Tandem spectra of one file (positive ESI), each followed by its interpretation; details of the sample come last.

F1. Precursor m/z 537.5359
282.2772 100 C18H36NO+
283.2812 17
281.2957 13 C18H37N2+
299.3022 12
282.3145 7 C19H40N+
284.2814 5
363.7937 4
354.8069 3
[M+H]+ of C34H68N2O2; a weak lead is N-[2-(hexadecanoylamino)ethyl]hexadecanamide, CCCCCCCCCCCCCCCC(=O)NCCNC(=O)CCCCCCCCCCCCCCC or something close to it. Likely class: Fatty Acyls. Estimated probability 0.66. It comes off at 608 s.
Ranked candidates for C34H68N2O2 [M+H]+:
- N-[2-(hexadecanoylamino)ethyl]hexadecanamide, CCCCCCCCCCCCCCCC(=O)NCCNC(=O)CCCCCCCCCCCCCCC: 0.66
- other: 0.34

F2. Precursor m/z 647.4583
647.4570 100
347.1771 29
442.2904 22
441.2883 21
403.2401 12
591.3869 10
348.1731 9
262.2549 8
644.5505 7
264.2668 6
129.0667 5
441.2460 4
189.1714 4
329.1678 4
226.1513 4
Ion formula C42H64O3P+; adduct and structure open. A better scan would help confirm this. It comes off at 625 s.

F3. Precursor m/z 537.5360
282.2786 100 C18H36NO+
283.2802 17
281.2935 15 C18H37N2+
299.3066 6 C18H39N2O+
282.2306 6
284.2855 3
[M+H]+ of C34H68N2O2; a weak lead is N-[2-(hexadecanoylamino)ethyl]hexadecanamide, CCCCCCCCCCCCCCCC(=O)NCCNC(=O)CCCCCCCCCCCCCCC or something close to it. Likely class: Fatty Acyls. Estimated probability 0.67. It comes off at 612 s.
Ranked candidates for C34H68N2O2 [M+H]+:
- N-[2-(hexadecanoylamino)ethyl]hexadecanamide, CCCCCCCCCCCCCCCC(=O)NCCNC(=O)CCCCCCCCCCCCCCC: 0.67
- other: 0.33

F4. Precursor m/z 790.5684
184.0717 100
146.9825 14
185.0731 11
729.4809 7
352.2821 6 C21H38NO3+
438.2932 6
605.5440 6
215.0961 6
469.2334 6 C24H38O7P+
603.5381 5
111.1163 5 C8H15+
540.4932 5
788.5670 5
164.0114 5 C4H7NO4P+
184.8826 5
249.2499 5
267.2653 5
A weak lead: PC O-38:6;O, C46H82NO8P, [M+H-H2O]+. Estimated probability 0.68. It comes off at 796 s.

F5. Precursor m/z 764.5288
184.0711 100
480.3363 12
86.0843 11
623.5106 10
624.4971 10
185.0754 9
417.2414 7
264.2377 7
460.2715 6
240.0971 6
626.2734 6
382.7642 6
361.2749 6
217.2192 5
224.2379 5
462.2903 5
Ion formula C43H75NO8P+; adduct and structure open. It comes off at 569 s.

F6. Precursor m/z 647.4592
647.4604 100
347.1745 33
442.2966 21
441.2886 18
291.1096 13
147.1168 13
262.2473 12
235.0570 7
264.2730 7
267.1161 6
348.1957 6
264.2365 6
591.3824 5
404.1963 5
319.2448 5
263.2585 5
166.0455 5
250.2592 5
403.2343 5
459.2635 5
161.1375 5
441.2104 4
Ion formula C42H64O3P+; adduct and structure open. A better scan would help confirm this. It comes off at 623 s.

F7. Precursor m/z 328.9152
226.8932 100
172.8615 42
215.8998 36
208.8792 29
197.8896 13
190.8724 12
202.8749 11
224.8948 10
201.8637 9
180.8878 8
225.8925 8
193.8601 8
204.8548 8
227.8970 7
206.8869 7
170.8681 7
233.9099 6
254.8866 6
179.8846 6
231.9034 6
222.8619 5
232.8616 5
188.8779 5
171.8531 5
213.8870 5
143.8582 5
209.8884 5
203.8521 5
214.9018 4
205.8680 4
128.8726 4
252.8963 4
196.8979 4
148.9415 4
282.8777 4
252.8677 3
Reads as inorganic or metal-containing ion. Estimated probability 0.80. It comes off at 826 s.

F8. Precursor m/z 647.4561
647.4565 100 precursor
441.2891 27
347.1759 24 C20H28O3P+
147.1154 15 C11H15+
291.1139 14
442.2953 8
403.2408 7 C24H36O3P+
189.1615 6
348.1788 6
385.2264 5
591.3950 4 C38H56O3P+ loss of C4H8
292.1219 4
264.2691 3
262.2563 3
235.0482 3
404.2479 2
161.1293 2
592.4323 2
592.4026 2
386.2088 2
535.3430 2
148.1158 2
282.2710 2
349.1760 2
443.3000 1
190.1616 1
265.2758 1
91.0505 1
236.0560 1
159.0196 1 C6H8O3P+
133.1075 1
92.0440 1
329.1713 1
365.1813 1
153.0271 1
576.8890 1
Tentatively Irgafos 168, CC(C)(C)c1ccc(OP(Oc2ccc(C(C)(C)C)cc2C(C)(C)C)Oc2ccc(C(C)(C)C)cc2C(C)(C)C)c(C(C)(C)C)c1 (C42H63O3P, [M+H]+). Likely class: Benzene and substituted derivatives. Estimated probability 0.59. It comes off at 629 s.
Ranked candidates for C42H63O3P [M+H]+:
- Irgafos 168, CC(C)(C)c1ccc(OP(Oc2ccc(C(C)(C)C)cc2C(C)(C)C)Oc2ccc(C(C)(C)C)cc2C(C)(C)C)c(C(C)(C)C)c1: 0.59
- tris(3,5-ditert-butylphenyl) phosphite, CC(C)(C)c1cc(OP(Oc2cc(C(C)(C)C)cc(C(C)(C)C)c2)Oc2cc(C(C)(C)C)cc(C(C)(C)C)c2)cc(C(C)(C)C)c1: 0.04
- other: 0.37

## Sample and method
MS platform: maXis
Sample metadata: run type: blank; method: C18 reverse phase, ESI positive, maXis Impact HD
Data set: Antibiotic Mice All Tissue
MassIVE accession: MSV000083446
